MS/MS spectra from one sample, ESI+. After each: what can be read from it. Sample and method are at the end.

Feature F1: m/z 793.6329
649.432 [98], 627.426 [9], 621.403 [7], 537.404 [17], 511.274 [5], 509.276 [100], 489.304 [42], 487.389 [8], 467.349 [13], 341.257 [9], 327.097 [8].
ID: Best ion formula, uncertain: C49H86NaO6+. This ion alone may not settle the call. Much of the strong signal is not assigned to this ion. Eluted at 1284 s.

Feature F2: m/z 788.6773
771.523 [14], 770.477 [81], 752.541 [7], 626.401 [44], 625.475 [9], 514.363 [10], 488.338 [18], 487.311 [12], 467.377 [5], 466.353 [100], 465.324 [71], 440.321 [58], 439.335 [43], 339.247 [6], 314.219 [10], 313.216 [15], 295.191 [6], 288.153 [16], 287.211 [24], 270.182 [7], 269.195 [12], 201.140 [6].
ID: Best ion formula, uncertain: C49H90NO6+. This scan alone may not settle the call. Much of the strong signal is not assigned to this ion. Eluted at 1248 s.

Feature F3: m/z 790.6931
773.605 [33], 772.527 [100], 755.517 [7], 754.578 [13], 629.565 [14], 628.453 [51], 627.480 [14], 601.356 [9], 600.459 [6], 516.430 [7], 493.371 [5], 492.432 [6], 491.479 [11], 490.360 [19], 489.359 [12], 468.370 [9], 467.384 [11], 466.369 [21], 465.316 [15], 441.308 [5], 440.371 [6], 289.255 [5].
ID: Best ion formula, uncertain: C49H92NO6+. Much of the strong signal is not assigned to this ion. Eluted at 1260 s.

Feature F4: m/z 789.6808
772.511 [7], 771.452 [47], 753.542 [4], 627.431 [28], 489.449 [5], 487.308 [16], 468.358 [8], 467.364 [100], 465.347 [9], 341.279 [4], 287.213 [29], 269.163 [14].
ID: Best ion formula, uncertain: C49H90NO6+. What was isolated is the M+1 isotope of that ion. Eluted at 1281 s.

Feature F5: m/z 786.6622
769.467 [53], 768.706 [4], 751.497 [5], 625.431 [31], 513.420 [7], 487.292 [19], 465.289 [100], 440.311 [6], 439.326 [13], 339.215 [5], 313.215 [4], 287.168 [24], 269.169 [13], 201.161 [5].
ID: Best ion formula, uncertain: C49H88NO6+. This scan alone may not settle the call. Much of the strong signal is not assigned to this ion. Eluted at 1225 s.

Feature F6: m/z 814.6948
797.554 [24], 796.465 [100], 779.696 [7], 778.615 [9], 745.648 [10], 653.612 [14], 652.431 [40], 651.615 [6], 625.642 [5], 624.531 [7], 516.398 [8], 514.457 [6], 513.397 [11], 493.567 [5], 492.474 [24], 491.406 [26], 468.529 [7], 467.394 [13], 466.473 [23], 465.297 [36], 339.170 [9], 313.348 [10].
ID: Best ion formula, uncertain: C51H92NO6+. Much of the strong signal is not assigned to this ion. Eluted at 1234 s.

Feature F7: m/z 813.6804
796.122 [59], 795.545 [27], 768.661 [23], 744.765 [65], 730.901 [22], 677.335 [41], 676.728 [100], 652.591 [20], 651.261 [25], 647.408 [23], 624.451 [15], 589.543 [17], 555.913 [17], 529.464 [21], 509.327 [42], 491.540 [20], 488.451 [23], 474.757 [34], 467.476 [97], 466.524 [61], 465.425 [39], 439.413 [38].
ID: Best ion formula, uncertain: C51H90NO6+. What was isolated is the M+1 isotope of that ion. Eluted at 1184 s.

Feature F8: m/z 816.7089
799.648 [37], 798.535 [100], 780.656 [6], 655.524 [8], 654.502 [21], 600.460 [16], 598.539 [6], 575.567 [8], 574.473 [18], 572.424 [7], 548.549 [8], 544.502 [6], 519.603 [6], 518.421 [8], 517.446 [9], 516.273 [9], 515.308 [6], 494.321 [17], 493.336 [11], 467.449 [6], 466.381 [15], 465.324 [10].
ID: Best ion formula, uncertain: C51H94NO6+. Much of the strong signal is not assigned to this ion. Eluted at 1282 s.

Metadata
Organism: Mus musculus
Mass spectrometer: LTQ-FT Thermo Scientific
Treatment: fed high-fat diet
Material: hepatocyte lipid droplets
Method: TG positive mode LC-MS, LTQ ion trap
Genotype: wild type
Title: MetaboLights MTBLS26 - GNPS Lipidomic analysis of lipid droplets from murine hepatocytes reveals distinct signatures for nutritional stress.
